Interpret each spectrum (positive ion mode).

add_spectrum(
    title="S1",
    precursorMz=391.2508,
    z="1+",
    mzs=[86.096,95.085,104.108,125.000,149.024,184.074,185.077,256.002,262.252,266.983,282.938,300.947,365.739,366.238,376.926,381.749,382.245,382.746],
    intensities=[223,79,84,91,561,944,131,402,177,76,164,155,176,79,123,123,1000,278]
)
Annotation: By mass alone: 95.085 C7H11+, 86.096 C5H12N+. No formula scored well. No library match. The spectrum may be mixed. Elutes at 17.7 min. CE 32.

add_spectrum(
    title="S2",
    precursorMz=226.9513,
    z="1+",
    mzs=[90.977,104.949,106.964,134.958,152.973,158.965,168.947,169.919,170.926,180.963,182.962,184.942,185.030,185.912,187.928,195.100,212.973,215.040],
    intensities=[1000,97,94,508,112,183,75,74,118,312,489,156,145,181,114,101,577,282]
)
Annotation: Likely inorganic or metal-containing ion. (p = 0.80) The spectrum may be mixed. Elutes at 17.7 min. CE 32.

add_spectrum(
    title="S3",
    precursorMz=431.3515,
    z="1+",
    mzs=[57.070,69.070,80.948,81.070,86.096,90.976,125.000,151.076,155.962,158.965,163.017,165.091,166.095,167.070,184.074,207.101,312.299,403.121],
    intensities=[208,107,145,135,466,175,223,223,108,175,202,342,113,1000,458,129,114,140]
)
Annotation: By mass alone: 165.091 C10H13O2+, 151.076 C9H11O2+, 86.096 C5H12N+, 81.070 C6H9+, 69.070 C5H9+, 57.070 C4H9+. No formula scored well. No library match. The spectrum may be mixed. Elutes at 17.7 min. CE 32.

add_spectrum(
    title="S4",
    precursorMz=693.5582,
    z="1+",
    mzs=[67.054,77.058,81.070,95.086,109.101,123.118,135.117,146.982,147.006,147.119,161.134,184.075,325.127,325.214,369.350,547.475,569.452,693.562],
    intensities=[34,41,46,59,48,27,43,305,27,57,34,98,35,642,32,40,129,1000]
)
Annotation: By mass alone: 135.117 C10H15+, 109.101 C8H13+, 81.070 C6H9+, 67.054 C5H7+. No formula scored well. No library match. Elutes at 17.7 min. CE 32.

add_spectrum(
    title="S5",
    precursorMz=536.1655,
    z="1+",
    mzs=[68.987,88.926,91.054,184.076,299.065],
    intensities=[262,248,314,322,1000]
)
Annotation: Likely siloxane background ion. A better scan would help confirm this. (p = 0.93). Elutes at 17.8 min. CE 32.

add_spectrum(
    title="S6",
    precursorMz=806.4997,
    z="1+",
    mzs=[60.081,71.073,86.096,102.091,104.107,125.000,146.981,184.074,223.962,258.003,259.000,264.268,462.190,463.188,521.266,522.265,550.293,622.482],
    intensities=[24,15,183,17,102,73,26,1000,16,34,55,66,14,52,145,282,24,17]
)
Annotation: By mass alone: 104.107 C5H14NO+, 86.096 C5H12N+. No formula scored well. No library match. Elutes at 17.9 min. CE 32.

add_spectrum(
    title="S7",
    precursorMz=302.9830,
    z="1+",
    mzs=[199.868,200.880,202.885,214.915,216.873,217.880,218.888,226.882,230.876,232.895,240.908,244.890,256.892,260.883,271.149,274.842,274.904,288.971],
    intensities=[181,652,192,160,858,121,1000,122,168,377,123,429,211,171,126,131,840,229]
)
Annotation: Likely inorganic or metal-containing ion. (p = 0.80). Elutes at 17.9 min. CE 32.

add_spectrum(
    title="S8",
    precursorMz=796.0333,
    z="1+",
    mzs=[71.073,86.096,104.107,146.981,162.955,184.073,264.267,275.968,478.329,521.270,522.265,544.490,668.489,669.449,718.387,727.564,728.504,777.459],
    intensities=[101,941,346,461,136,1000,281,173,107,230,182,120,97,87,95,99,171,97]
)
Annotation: By mass alone: 104.107 C5H14NO+, 86.096 C5H12N+. Possible markers: 104.107 (choline). No formula scored well. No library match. Elutes at 17.9 min. CE 32.

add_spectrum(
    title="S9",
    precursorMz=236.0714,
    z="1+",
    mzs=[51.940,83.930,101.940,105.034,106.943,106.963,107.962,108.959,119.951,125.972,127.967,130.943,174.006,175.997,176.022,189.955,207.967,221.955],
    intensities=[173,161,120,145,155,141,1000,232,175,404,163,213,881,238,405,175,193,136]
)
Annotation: No formula scored well. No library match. The spectrum may be mixed. Elutes at 18.0 min. CE 32.

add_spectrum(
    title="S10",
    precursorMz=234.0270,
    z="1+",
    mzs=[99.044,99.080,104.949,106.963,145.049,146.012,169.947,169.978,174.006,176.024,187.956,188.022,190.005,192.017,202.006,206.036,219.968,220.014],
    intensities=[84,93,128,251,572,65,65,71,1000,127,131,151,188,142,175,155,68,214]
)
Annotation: Precursor loses C2H4O2 to 174.006. By mass alone: 99.044 C5H7O2+. Ranked ion formulas (unconfirmed): C6H9N3O5P+ (42% of fragment height). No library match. The spectrum may be mixed. Elutes at 18.0 min. CE 32.

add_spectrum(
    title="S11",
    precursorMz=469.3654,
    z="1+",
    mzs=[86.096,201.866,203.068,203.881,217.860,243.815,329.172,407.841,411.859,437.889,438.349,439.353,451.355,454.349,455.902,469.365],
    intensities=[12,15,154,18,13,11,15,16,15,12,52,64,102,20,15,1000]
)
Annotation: Precursor loses H2O to 451.355. By mass alone: 86.096 C5H12N+. No formula scored well. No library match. Elutes at 18.0 min. CE 32.

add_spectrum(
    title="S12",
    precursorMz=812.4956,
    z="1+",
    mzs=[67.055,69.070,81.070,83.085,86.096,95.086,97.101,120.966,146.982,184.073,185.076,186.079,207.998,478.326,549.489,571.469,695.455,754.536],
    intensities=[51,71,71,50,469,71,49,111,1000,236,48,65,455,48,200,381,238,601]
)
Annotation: By mass alone: 95.086 C7H11+, 86.096 C5H12N+, 83.085 C6H11+, 81.070 C6H9+, 69.070 C5H9+, 67.055 C5H7+. No formula scored well. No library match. Elutes at 18.1 min. CE 32.

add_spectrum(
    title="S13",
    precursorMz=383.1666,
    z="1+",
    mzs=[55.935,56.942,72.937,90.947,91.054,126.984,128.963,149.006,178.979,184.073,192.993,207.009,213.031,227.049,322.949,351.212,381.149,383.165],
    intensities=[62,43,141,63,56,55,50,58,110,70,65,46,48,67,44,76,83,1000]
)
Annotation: By mass alone: 91.054 C7H7+. Possible markers: 91.054 (benzyl or tropylium). No formula scored well. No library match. Elutes at 18.1 min. CE 32.

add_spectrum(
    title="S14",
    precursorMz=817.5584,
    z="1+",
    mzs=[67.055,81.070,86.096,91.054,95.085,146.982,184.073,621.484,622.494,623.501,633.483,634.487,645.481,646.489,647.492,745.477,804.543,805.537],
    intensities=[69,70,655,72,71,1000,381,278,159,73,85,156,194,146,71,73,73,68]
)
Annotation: By mass alone: 95.085 C7H11+, 91.054 C7H7+, 86.096 C5H12N+, 81.070 C6H9+, 67.055 C5H7+. No formula scored well. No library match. Elutes at 18.1 min. CE 32.

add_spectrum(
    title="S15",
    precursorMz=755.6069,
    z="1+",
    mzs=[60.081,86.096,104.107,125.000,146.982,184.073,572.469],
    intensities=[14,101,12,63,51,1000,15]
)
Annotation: Probably SM 38:3;O2, C43H83N2O6P, as [M+H]+. A better scan would help confirm this. (p = 0.90). Elutes at 18.1 min. CE 32.
Annotated peaks: 184.073 C5H15NO4P+ | 125.000 C2H6O4P+ | 86.096 C5H12N+

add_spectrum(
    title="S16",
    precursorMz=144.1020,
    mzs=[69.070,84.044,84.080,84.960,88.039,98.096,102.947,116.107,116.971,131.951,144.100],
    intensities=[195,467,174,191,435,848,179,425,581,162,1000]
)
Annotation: Precursor loses CO to 116.107, CH2O2 to 98.096, C4H8 to 88.039, C2H5NO2 to 69.070. By mass alone: 116.107 C6H14NO+, 98.096 C6H12N+, 88.039 C3H6NO2+, 84.080 C5H10N+, 84.044 C4H6NO+, 69.070 C5H9+. Possible markers: 84.080 (lysine or pipecolate immonium), 84.044 (glutamate or glutamine fragment). No formula scored well. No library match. Elutes at 18.2 min. CE 32.

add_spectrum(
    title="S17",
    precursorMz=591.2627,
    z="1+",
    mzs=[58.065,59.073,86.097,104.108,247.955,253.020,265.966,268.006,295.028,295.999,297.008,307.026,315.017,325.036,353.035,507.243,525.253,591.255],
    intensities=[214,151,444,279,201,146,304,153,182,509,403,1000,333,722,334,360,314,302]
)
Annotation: By mass alone: 86.097 C5H12N+, 58.065 C3H8N+. Possible markers: 86.097 (leucine or isoleucine immonium). No formula scored well. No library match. Elutes at 18.2 min. CE 32.

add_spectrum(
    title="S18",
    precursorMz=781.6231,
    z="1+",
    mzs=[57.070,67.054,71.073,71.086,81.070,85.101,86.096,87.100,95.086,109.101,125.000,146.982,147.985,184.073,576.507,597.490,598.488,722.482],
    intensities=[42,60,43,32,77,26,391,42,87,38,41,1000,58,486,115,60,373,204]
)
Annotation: Composition C45H86N2O6P+; not identified further. The spectrum may be mixed. Elutes at 18.3 min. CE 32.

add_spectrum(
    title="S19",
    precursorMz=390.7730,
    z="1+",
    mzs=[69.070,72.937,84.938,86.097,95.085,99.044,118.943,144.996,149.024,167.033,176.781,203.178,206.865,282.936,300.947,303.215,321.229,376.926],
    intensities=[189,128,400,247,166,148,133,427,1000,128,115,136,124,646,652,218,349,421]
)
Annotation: By mass alone: 99.044 C5H7O2+, 95.085 C7H11+, 86.097 C5H12N+, 69.070 C5H9+. Possible markers: 86.097 (leucine or isoleucine immonium). No formula scored well. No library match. The spectrum may be mixed. Elutes at 18.3 min. CE 32.

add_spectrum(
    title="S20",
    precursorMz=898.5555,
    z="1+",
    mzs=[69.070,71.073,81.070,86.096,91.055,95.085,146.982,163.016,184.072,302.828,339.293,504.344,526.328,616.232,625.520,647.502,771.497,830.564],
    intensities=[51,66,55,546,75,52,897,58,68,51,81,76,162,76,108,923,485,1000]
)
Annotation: By mass alone: 95.085 C7H11+, 91.055 C7H7+, 86.096 C5H12N+, 81.070 C6H9+, 69.070 C5H9+. No formula scored well. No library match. Elutes at 18.3 min. CE 32.

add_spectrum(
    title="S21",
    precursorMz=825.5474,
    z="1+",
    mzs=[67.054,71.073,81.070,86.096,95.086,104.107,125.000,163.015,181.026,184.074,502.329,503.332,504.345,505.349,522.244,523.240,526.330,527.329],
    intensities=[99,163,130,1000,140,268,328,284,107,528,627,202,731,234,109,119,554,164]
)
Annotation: By mass alone: 104.107 C5H14NO+, 95.086 C7H11+, 86.096 C5H12N+, 81.070 C6H9+, 67.054 C5H7+. Possible markers: 104.107 (choline). No formula scored well. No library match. The spectrum may be mixed. Elutes at 18.3 min. CE 32.

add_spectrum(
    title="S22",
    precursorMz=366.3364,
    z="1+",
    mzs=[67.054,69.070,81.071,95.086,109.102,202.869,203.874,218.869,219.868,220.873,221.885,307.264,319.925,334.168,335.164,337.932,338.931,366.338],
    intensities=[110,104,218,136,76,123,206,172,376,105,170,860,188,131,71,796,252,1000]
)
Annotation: Ion C23H44NO2+, likely [M]+ of C23H44NO2; structure open. Elutes at 18.3 min. CE 32.

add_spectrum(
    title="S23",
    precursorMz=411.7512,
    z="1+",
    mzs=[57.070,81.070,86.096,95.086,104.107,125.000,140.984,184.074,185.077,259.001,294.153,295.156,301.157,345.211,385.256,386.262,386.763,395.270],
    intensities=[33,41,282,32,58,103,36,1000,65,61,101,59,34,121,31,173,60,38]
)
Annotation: By mass alone: 104.107 C5H14NO+, 86.096 C5H12N+. No formula scored well. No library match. The spectrum may be mixed. Elutes at 18.4 min. CE 32.

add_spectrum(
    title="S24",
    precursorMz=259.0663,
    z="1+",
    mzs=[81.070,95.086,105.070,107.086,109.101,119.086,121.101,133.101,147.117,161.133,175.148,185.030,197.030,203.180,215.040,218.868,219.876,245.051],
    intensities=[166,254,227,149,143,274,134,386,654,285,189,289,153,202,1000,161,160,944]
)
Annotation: Ranked ion formulas (unconfirmed): C11H16ClN2OS+ (63% of fragment height). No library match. Elutes at 18.5 min. CE 32.

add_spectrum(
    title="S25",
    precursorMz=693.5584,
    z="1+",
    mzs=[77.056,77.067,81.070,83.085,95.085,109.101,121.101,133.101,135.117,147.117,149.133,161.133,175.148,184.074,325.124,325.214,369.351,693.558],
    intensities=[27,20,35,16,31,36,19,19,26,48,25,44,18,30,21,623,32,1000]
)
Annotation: Probably CE 20:5, C47H74O2, as [M+Na]+. (p = 0.78). Elutes at 18.5 min. CE 32.
Annotated peaks: 693.558 C47H74NaO2+ (precursor) | 369.351 C27H45+ | 325.214 C20H30NaO2+ | 161.133 C12H17+ | 149.133 C11H17+ | 147.117 C11H15+ | 135.117 C10H15+ | 109.101 C8H13+ | 95.085 C7H11+ | 81.070 C6H9+

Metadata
Organism: Homo sapiens
Mass spectrometer: Thermo Q Exactive HF-X Orbitrap
Study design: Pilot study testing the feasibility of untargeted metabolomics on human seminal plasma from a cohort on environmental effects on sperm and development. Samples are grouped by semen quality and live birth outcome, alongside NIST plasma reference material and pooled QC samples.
Material: NIST SRM 1950 blood plasma
Run type: standard
Sample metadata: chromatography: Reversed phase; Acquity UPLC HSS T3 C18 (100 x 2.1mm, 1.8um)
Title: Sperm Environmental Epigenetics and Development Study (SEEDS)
